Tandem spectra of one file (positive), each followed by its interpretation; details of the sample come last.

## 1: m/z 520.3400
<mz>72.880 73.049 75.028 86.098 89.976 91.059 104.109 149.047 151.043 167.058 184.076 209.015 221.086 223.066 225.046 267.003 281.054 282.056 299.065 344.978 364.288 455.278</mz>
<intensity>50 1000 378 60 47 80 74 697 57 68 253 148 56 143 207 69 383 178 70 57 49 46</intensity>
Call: Reads as siloxane background ion. It comes off at 1.0 min.

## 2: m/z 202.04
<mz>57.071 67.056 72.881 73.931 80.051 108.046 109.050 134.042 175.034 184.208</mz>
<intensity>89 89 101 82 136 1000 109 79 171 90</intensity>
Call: Reads as inorganic or metal-containing ion. This scan alone may not settle the call. It comes off at 1.1 min.

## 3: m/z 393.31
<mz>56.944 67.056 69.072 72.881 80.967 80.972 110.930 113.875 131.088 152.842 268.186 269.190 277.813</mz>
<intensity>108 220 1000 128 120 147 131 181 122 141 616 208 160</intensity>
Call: Reads as siloxane background ion. This scan alone may not settle the call. It comes off at 1.1 min.

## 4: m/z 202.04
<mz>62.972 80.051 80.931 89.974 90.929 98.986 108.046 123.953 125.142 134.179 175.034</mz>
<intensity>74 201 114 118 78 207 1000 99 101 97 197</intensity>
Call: Reads as inorganic or metal-containing ion. This scan alone may not settle the call. It comes off at 1.1 min.

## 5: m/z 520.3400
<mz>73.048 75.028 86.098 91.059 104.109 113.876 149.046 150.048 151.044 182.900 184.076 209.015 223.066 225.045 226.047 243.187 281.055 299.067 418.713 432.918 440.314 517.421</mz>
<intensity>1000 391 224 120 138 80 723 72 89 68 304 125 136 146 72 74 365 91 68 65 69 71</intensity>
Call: Reads as siloxane background ion. It comes off at 1.2 min.

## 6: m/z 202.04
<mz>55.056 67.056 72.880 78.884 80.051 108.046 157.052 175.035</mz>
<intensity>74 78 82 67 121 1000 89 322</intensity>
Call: Reads as inorganic or metal-containing ion. This scan alone may not settle the call. It comes off at 1.2 min.

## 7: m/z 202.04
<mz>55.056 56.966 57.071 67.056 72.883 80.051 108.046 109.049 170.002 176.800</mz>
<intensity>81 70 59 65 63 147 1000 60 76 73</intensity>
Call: Reads as inorganic or metal-containing ion. This scan alone may not settle the call. It comes off at 1.3 min.

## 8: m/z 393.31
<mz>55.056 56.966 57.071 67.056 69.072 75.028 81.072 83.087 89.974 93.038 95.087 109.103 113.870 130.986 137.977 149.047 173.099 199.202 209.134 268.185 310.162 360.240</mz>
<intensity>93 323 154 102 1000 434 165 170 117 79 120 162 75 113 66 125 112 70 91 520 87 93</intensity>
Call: Reads as siloxane background ion. This scan alone may not settle the call. It comes off at 1.3 min.

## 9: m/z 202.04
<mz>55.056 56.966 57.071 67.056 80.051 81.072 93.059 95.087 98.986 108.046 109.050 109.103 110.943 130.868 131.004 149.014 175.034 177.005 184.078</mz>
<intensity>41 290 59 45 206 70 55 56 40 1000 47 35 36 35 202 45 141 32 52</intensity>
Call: Reads as inorganic or metal-containing ion. This scan alone may not settle the call. It comes off at 1.3 min.

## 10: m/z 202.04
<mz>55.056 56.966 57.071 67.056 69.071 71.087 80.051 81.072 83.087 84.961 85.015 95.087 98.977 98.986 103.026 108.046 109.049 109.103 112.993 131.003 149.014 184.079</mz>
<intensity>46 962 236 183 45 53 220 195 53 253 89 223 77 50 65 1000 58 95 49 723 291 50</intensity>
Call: Reads as inorganic or metal-containing ion. This scan alone may not settle the call. It comes off at 1.4 min.

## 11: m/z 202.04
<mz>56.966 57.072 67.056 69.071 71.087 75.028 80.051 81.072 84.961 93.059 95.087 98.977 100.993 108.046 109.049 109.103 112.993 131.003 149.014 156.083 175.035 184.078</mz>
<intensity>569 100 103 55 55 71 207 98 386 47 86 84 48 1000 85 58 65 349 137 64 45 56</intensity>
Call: Reads as inorganic or metal-containing ion. This scan alone may not settle the call. It comes off at 1.4 min.

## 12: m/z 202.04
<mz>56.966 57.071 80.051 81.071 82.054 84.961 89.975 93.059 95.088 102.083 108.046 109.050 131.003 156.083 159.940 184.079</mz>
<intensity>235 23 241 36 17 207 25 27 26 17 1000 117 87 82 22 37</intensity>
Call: Reads as inorganic or metal-containing ion. This scan alone may not settle the call. It comes off at 1.5 min.

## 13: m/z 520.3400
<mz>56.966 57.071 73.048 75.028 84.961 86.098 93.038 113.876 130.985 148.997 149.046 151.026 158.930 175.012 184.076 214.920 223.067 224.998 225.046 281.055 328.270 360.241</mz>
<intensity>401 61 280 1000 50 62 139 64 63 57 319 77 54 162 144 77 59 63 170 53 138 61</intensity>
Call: Reads as siloxane background ion. This scan alone may not settle the call. It comes off at 1.5 min.

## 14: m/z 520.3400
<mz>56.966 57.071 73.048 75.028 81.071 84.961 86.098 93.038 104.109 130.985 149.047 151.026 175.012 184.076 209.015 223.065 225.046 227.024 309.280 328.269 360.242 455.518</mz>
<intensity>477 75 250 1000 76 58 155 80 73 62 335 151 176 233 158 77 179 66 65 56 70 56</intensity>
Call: Reads as siloxane background ion. This scan alone may not settle the call. It comes off at 1.6 min.

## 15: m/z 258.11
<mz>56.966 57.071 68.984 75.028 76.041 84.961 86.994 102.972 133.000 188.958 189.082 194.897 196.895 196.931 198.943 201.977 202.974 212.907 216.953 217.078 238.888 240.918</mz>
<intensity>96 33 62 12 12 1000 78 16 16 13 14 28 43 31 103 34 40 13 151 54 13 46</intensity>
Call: Reads as inorganic or metal-containing ion. It comes off at 1.6 min.

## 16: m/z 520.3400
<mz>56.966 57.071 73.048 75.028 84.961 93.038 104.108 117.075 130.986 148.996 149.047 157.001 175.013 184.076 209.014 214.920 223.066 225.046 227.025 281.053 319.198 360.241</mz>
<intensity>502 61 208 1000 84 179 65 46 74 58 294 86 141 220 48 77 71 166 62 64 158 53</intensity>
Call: Reads as siloxane background ion. This scan alone may not settle the call. It comes off at 1.6 min.

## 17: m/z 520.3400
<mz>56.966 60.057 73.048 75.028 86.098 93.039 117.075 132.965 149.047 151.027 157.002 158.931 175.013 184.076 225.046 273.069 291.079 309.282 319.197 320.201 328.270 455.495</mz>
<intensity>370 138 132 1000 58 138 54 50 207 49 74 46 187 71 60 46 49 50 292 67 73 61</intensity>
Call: Reads as siloxane background ion. This scan alone may not settle the call. It comes off at 1.7 min.

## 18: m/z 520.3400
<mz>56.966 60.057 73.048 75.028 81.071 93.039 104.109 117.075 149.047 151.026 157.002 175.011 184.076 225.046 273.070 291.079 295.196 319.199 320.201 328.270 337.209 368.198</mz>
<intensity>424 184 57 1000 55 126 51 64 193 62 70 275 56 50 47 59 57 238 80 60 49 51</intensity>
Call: Reads as siloxane background ion. This scan alone may not settle the call. It comes off at 1.8 min.

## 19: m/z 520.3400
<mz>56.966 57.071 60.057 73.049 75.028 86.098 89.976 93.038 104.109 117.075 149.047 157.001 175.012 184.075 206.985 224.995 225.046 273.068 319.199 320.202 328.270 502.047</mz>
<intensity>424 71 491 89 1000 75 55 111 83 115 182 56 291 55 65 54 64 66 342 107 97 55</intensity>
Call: Reads as siloxane background ion. This scan alone may not settle the call. It comes off at 1.8 min.

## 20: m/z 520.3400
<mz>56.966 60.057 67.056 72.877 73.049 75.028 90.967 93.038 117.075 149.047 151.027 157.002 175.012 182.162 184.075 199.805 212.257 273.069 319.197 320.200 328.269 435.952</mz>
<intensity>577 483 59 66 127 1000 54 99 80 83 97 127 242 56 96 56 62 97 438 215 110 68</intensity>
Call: Reads as siloxane background ion. This scan alone may not settle the call. It comes off at 1.9 min.

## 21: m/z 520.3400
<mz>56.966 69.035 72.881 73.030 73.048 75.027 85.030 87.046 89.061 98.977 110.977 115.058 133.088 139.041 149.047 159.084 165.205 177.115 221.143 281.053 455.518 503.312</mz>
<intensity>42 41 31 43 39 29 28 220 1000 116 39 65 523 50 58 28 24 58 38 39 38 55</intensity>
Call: Reads as siloxane background ion. This scan alone may not settle the call. It comes off at 2.6 min.

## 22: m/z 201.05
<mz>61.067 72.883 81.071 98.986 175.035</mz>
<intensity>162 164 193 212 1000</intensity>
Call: Unassigned. It comes off at 4.8 min.

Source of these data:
Organisms in the study include: Bacteria, Fungi
Acquired on: Q Exactive Plus
Preparation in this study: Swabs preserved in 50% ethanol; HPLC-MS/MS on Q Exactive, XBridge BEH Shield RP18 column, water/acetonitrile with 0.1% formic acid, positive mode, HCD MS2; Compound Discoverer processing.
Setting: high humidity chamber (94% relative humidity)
Material: building material coupon swab
Dataset: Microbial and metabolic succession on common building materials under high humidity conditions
